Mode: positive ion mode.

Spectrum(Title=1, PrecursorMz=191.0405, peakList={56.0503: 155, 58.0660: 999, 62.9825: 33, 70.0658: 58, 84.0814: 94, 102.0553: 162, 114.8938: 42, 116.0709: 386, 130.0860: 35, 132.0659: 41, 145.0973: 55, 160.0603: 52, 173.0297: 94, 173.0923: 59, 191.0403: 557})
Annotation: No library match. No confident formula. Elutes at 0.8 min.

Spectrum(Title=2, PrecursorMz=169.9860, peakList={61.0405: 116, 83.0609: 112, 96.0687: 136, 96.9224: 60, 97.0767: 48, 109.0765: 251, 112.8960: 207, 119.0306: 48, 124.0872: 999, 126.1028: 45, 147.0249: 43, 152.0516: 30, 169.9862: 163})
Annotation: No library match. No confident formula. Elutes at 0.8 min.

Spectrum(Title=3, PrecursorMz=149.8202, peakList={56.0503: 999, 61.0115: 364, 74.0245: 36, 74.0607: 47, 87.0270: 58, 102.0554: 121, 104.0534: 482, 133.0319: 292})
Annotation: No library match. No confident formula. Elutes at 1.2 min.

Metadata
Species: Mus musculus
Acquired on: Q Exactive
Preparation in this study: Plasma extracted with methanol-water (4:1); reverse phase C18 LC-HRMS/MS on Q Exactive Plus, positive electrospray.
Sample metadata: treatment: antibiotics; strain: C57Bl/6j; extract: methanol-water (4:1); method: C18 positive, Q Exactive Plus; material: blood plasma; health: healthy
Study: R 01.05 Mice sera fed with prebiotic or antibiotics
Tags: C57Bl/6, Mice, plasma
Accession: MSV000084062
